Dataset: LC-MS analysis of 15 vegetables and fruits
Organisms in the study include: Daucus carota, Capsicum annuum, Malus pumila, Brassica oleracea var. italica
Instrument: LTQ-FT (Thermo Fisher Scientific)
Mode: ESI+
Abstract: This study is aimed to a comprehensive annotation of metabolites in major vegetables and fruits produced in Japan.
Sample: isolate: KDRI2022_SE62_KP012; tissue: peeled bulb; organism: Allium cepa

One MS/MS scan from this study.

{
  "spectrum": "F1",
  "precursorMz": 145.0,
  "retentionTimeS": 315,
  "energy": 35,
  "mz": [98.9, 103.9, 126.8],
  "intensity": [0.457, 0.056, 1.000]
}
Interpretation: Ion formula probably C6H9O4+. This spectrum alone may not be enough to confirm it.
